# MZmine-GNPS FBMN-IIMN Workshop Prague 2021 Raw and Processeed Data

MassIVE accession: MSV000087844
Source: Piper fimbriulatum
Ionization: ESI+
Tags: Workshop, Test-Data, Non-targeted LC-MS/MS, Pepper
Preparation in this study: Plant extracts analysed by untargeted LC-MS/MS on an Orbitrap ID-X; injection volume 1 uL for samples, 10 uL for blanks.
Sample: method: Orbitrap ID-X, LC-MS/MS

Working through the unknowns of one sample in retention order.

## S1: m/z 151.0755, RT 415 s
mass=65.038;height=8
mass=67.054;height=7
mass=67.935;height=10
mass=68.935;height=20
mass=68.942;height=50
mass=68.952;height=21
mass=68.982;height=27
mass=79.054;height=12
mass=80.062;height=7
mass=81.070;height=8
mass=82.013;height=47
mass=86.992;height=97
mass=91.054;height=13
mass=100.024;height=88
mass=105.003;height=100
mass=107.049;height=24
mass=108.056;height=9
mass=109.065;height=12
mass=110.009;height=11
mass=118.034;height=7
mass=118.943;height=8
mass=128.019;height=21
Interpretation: The ion is C9H11O2+. Some main peaks are unassigned, so the spectrum may be mixed.

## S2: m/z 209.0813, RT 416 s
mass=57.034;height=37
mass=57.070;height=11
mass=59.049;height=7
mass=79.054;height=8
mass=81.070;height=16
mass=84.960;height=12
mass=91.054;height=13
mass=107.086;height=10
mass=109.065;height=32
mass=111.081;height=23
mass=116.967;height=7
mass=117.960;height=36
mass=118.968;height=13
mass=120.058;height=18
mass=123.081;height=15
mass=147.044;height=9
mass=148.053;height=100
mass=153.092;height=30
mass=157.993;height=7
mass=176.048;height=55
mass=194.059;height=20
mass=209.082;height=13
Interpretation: The ion is C11H13O4+. This scan alone may not settle the call.

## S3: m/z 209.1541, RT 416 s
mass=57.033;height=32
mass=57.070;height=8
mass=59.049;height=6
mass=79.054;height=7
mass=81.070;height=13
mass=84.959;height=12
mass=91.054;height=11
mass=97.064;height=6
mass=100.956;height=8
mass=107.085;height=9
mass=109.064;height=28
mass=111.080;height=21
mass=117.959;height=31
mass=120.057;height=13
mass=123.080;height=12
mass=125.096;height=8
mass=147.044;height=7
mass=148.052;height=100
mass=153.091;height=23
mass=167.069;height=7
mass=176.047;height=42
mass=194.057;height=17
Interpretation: C13H21O2+; most likely C13H20O2 as [M+H]+. No structure assigned. Some main peaks are unassigned, so the spectrum may be mixed.

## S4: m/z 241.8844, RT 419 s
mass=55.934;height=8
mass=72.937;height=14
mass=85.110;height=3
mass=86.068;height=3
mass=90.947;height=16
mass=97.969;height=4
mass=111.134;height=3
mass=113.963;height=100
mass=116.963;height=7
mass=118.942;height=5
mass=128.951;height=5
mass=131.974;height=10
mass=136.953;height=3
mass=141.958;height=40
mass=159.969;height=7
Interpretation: Likely inorganic or metal-containing ion.

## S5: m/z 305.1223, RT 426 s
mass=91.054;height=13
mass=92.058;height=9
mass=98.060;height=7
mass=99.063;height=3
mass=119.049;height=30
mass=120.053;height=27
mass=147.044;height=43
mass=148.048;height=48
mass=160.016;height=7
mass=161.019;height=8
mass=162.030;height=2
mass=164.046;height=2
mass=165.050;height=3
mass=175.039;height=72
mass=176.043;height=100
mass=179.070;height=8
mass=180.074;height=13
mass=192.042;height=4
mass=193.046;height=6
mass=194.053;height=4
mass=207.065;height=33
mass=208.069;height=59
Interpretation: Tentative composition C12H18N4NaO4+.
Peak formulas, by exact mass: m/z 91.054 C7H7+; m/z 98.060 C5H8NO+; m/z 119.049 C8H7O+ (loss of C4H11N4NaO3); m/z 120.053 C4H7N3Na+ (loss of C8H11NO4); m/z 147.044 C9H7O2+ (loss of C3H11N4NaO2); m/z 148.048 C5H7N3NaO+ (loss of C7H11NO3); m/z 175.039 C10H7O3+ (loss of C2H11N4NaO); m/z 176.043 C6H7N3NaO2+ (loss of C6H11NO2); m/z 179.070 C10H11O3+ (loss of C2H7N4NaO); m/z 180.074 C6H11N3NaO2+ (loss of C6H7NO2); m/z 193.046 C8H10NaO4+ (loss of C4H8N4); m/z 208.069 C7H11N3NaO3+ (loss of C5H7NO)

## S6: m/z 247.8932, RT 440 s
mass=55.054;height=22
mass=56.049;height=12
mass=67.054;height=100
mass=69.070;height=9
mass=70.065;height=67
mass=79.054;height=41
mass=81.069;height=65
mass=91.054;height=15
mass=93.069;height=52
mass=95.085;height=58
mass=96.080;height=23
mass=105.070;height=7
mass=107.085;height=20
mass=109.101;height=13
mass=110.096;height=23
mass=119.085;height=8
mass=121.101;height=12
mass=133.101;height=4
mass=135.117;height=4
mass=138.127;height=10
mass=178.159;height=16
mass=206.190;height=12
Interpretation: Not annotated.

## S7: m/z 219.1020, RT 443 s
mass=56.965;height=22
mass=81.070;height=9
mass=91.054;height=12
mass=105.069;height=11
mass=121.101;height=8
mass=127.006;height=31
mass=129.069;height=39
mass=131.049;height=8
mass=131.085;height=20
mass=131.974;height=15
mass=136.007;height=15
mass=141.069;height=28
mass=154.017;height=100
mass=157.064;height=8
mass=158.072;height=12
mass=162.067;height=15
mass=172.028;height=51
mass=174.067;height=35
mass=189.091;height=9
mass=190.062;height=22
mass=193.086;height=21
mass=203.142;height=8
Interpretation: Tentative composition C13H15O3+. Some main peaks are unassigned, so the spectrum may be mixed.

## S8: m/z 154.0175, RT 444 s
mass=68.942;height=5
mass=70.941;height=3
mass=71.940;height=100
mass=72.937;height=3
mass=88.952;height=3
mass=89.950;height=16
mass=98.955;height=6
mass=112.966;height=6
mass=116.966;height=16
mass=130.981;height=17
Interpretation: Likely inorganic or metal-containing ion.

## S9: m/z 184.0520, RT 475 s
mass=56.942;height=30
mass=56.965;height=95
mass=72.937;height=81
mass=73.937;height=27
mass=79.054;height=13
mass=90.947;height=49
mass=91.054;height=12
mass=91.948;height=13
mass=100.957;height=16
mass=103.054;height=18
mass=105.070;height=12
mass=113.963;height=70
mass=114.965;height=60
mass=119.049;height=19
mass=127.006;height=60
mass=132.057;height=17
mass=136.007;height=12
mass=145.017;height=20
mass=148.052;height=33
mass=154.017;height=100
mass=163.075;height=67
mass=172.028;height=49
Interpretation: By mass alone: 105.070 C8H9+, 103.054 C8H7+, 91.054 C7H7+, 79.054 C6H7+.

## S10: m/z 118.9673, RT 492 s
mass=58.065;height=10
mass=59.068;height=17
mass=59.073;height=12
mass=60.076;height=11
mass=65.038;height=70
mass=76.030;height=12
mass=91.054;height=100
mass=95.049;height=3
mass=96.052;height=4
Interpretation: Unassigned.

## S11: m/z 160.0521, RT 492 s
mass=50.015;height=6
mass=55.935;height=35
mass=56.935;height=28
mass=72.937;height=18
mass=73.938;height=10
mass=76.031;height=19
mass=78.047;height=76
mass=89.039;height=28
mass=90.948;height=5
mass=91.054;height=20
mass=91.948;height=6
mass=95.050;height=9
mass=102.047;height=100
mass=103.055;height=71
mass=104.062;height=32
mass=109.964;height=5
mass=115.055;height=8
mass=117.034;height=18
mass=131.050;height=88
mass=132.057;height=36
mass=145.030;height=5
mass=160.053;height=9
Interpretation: Losses from the precursor: CO to 132.057. By mass alone: 103.055 C8H7+, 91.054 C7H7+, 89.039 C7H5+.

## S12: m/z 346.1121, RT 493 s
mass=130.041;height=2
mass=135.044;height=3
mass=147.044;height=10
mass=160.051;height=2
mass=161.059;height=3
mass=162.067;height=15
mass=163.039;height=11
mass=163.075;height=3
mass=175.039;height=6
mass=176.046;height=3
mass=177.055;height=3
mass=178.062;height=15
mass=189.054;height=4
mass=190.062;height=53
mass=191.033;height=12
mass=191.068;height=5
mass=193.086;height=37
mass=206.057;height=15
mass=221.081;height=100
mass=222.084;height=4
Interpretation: Tentative composition C18H20NO4S+.
Peak formulas, by exact mass: m/z 147.044 C9H7O2+ (loss of C9H13NO2S); m/z 162.067 C10H10O2+•; m/z 163.039 C9H7O3+ (loss of C9H13NOS); m/z 175.039 C10H7O3+ (loss of C8H13NOS); m/z 178.062 C10H10O3+•; m/z 189.054 C11H9O3+ (loss of C7H11NOS); m/z 190.062 C11H10O3+•; m/z 191.033 C10H7O4+ (loss of C8H13NS); m/z 193.086 C11H13O3+ (loss of C7H7NOS); m/z 206.057 C11H10O4+•; m/z 221.081 C12H13O4+ (loss of C6H7NS)

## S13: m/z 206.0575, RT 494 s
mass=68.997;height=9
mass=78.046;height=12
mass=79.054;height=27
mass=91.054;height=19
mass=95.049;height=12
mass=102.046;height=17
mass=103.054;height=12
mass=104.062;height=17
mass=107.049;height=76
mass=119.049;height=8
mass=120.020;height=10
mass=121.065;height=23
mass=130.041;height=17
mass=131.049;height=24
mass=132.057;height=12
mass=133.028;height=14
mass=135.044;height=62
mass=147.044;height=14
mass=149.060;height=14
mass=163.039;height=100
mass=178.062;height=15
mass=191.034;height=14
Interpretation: Probably not a sample metabolite as such: calcium adduct ion, CaC5H14N2O4+.

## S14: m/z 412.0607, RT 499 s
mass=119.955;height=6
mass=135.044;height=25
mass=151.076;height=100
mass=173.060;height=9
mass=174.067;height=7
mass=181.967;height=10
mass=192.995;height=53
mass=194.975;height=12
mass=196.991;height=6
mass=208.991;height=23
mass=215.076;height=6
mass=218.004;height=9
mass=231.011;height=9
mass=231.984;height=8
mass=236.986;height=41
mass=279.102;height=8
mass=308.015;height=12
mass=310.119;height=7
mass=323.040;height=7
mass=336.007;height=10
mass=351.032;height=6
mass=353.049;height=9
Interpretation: Ranked ion formulas (unconfirmed): C16H15FN3O7S+, score 0.32.

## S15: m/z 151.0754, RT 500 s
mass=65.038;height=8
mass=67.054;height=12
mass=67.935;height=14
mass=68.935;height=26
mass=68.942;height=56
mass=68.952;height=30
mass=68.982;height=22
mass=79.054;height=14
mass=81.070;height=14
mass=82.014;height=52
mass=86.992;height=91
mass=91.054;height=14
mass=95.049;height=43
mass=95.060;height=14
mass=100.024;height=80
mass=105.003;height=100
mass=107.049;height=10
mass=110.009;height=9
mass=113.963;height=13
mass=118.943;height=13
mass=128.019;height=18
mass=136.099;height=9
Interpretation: The ion is C9H11O2+. Some main peaks are unassigned, so the spectrum may be mixed.
